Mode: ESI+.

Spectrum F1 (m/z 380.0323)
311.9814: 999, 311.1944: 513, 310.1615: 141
Likely inorganic or metal-containing ion. A better scan would help confirm this. Retention 35.2 min. Energy setting: 35.

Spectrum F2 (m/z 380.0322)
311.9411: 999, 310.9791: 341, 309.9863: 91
Likely inorganic or metal-containing ion. A better scan would help confirm this. Retention 35.2 min. Energy setting: 35.

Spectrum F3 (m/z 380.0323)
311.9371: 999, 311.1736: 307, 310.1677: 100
Likely inorganic or metal-containing ion. A better scan would help confirm this. Retention 34.9 min. Energy setting: 35.

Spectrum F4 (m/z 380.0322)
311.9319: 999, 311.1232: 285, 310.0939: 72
Likely inorganic or metal-containing ion. A better scan would help confirm this. Retention 35.3 min. Energy setting: 35.

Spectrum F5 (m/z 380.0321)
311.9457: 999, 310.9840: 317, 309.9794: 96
Likely inorganic or metal-containing ion. Retention 35.3 min. Energy setting: 35.

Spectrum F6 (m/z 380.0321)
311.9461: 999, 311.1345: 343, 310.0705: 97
Likely inorganic or metal-containing ion. A better scan would help confirm this. Retention 35.0 min. Energy setting: 35.

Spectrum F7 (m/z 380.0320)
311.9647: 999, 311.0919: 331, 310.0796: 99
Likely inorganic or metal-containing ion. A better scan would help confirm this. Retention 35.1 min. Energy setting: 35.

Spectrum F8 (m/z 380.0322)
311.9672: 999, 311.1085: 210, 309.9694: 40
Likely inorganic or metal-containing ion. A better scan would help confirm this. Retention 35.3 min. Energy setting: 35.

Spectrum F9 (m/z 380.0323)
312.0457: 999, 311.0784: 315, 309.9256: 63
Likely inorganic or metal-containing ion. A better scan would help confirm this. Retention 35.0 min. Energy setting: 35.

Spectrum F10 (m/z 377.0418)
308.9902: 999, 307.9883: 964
Likely inorganic or metal-containing ion. A better scan would help confirm this. Retention 35.4 min. Energy setting: 35.

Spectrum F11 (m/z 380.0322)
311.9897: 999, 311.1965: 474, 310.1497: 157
Likely inorganic or metal-containing ion. A better scan would help confirm this. Retention 35.0 min. Energy setting: 35.

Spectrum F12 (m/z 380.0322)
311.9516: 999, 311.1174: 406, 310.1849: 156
Likely inorganic or metal-containing ion. A better scan would help confirm this. Retention 35.3 min. Energy setting: 35.

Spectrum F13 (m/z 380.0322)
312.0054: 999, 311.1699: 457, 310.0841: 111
Likely inorganic or metal-containing ion. A better scan would help confirm this. Retention 35.2 min. Energy setting: 35.

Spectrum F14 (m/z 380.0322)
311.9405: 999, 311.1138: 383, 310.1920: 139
Likely inorganic or metal-containing ion. A better scan would help confirm this. Retention 35.1 min. Energy setting: 35.

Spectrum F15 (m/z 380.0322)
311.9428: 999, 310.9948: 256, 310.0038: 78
Likely inorganic or metal-containing ion. A better scan would help confirm this. Retention 35.1 min. Energy setting: 35.

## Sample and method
Species named by the depositors: Spinacia oleracea
MS platform: LTQ-FT (Thermo Fisher Scientific)
Run details: tissue: leaf; treatment: no film; organism: Spinacia oleracea
